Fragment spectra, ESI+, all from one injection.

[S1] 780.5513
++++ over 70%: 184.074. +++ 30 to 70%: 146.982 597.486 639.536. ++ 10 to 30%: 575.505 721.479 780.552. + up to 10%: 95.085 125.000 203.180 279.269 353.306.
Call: Ion formula probably C42H80NNaO8P+. Likely class: Glycerophospholipids. (p = 0.64). Retention time: 3348 s.
Assigned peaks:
780.552: C42H80NNaO8P+ (precursor)
721.479: C39H71NaO8P+ (loss of C3H9N)
353.306: C22H41O3+
146.982: C2H5NaO4P+

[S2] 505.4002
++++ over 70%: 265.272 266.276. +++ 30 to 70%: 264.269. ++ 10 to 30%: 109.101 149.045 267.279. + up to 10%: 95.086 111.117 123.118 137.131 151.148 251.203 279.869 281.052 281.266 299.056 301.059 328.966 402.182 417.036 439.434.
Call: Low-mass fragments fit 123.118 C9H15+, 109.101 C8H13+, 95.086 C7H11+. Retention time: 3354 s.

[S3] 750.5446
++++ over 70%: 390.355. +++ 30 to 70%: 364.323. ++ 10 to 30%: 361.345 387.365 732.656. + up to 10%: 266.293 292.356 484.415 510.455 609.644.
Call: Ion formula C43H77NO7P+; adduct and structure open. A better scan would help confirm this. Retention time: 3357 s.

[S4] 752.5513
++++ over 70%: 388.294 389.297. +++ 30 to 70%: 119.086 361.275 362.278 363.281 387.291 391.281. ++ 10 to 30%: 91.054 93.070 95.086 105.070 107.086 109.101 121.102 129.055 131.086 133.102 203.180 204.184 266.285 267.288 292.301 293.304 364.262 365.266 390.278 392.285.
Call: Ion formula probably C43H77NO7P+. Likely class: Glycerophospholipids. The selected precursor is its M+2 isotope peak. (p = 0.87). Retention time: 3358 s.

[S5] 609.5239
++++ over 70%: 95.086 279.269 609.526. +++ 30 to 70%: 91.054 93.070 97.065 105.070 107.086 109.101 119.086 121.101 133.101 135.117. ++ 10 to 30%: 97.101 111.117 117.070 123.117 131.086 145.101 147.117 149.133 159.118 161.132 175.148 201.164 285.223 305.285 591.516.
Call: Ranked ion formulas (unconfirmed): C41H69O3+ (100% of fragment height); C36H69N2O5+ (97% of fragment height). Top candidate: [M+H]+ of C41H68O3. Under C41H69O3+: peaks explained: 591.516 C41H67O2+, 305.285 C21H37O+, 285.223 C20H29O+, 279.269 C19H35O+, 201.164 C15H21+, 175.148 C13H19+, 161.132 C12H17+, 159.118 C12H15+, 149.133 C11H17+, 147.117 C11H15+, 145.101 C11H13+, 135.117 C10H15+, 133.101 C10H13+, 131.086 C10H11+, 123.117 C9H15+, 121.101 C9H13+, 119.086 C9H11+, 117.070 C9H9+, 111.117 C8H15+, 109.101 C8H13+, 107.086 C8H11+, 105.070 C8H9+, 97.101 C7H13+, 97.065 C6H9O+, 95.086 C7H11+, 93.070 C7H9+, 91.054 C7H7+. Retention time: 3365 s.

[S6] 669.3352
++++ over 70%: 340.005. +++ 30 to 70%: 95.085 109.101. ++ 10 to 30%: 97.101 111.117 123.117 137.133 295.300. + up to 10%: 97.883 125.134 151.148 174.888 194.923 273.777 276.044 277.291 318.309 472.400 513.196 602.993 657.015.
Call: Low-mass fragments fit 151.148 C11H19+, 137.133 C10H17+, 123.117 C9H15+, 111.117 C8H15+, 109.101 C8H13+, 97.101 C7H13+, 95.085 C7H11+. Retention time: 3377 s.

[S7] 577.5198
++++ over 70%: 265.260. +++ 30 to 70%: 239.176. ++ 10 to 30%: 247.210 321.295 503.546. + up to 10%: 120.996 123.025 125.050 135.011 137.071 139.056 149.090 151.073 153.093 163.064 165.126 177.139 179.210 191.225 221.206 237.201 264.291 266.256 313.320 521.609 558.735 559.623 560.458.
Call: Ion formula C37H69O4+; adduct and structure open. A better scan would help confirm this. Much of the strong signal is not assigned to this ion. Retention time: 3388 s.

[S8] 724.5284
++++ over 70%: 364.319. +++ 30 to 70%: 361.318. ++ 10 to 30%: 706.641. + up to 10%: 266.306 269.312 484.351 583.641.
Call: Ion formula probably C41H75NO7P+. A better scan would help confirm this. Retention time: 3397 s.

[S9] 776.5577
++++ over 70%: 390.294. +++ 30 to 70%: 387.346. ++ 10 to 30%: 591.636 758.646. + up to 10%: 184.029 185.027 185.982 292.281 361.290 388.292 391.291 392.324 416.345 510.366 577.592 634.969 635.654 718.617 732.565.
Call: Ion formula C45H79NO7P+; adduct and structure open. Likely class: Glycerophospholipids. A better scan would help confirm this. (p = 0.97). Retention time: 3401 s.
Assigned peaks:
387.346: C23H47O4+

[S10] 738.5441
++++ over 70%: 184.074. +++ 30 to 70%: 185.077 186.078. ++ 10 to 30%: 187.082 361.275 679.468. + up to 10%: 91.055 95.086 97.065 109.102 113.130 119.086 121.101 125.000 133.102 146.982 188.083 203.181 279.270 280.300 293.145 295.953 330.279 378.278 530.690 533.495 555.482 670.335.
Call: Likely formula C42H76NO7P ([M+H]+, ion C42H77NO7P+). Likely class: Glycerophospholipids. (p = 0.87). Retention time: 3409 s.
Assigned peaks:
679.468: C39H68O7P+ (loss of C3H9N)
361.275: C23H37O3+
280.300: C19H38N+
184.074: C5H15NO4P+

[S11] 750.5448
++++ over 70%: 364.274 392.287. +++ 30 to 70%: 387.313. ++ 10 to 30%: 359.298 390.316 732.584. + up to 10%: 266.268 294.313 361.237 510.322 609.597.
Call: Ion formula C43H77NO7P+; adduct and structure open. A better scan would help confirm this. Retention time: 3419 s.

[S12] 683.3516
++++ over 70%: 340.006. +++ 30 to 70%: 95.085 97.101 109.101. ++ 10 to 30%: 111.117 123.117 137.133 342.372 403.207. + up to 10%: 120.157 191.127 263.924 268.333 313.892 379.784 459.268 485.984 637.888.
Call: Low-mass fragments fit 137.133 C10H17+, 123.117 C9H15+, 111.117 C8H15+, 109.101 C8H13+, 97.101 C7H13+, 95.085 C7H11+. Retention time: 3476 s.

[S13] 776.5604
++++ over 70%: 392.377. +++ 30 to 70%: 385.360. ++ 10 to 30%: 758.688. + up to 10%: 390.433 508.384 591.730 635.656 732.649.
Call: Ion formula probably C45H79NO7P+. Much of the strong signal is not assigned to this ion. Retention time: 3479 s.

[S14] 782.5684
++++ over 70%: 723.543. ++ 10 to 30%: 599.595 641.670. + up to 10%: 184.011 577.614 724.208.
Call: Ion formula C42H82NNaO8P+; adduct and structure open. A better scan would help confirm this. Much of the strong signal is not assigned to this ion. Retention time: 3479 s.

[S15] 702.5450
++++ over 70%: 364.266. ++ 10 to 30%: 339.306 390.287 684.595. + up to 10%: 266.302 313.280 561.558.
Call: Ion formula probably C39H77NO7P+. Likely class: Glycerophospholipids. (p = 0.73). Retention time: 3492 s.
Assigned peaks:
364.266: C25H34NO+
339.306: C25H39+

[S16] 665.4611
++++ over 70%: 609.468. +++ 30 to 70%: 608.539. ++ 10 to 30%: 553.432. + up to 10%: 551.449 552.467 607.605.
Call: Ion formula C42H64O4P+; adduct and structure open. The selected precursor is its M+2 isotope peak. Retention time: 3515 s.

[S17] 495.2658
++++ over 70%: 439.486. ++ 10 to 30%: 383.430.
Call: Ion formula C30H40O4P+; adduct and structure open. A better scan would help confirm this. Much of the strong signal is not assigned to this ion. Retention time: 3520 s.

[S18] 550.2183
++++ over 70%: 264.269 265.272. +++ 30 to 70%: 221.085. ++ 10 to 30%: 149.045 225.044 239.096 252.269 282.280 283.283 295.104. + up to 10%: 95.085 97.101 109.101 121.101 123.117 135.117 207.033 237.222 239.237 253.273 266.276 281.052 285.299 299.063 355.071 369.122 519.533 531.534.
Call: Reads as siloxane background ion. A better scan would help confirm this. (p = 0.93). Retention time: 3522 s.

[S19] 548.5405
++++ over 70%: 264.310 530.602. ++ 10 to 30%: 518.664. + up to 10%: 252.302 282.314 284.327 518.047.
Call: Ion formula C36H70NO2+; adduct and structure open. A better scan would help confirm this. Much of the strong signal is not assigned to this ion. Retention time: 3524 s.

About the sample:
Source: Homo sapiens
Instrument: LTQ Orbitrap Velos
Method: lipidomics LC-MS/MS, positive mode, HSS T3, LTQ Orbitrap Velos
Time: 12 h
Material: primary lung fibroblasts
Treatment: mock infection (no virus)
Project: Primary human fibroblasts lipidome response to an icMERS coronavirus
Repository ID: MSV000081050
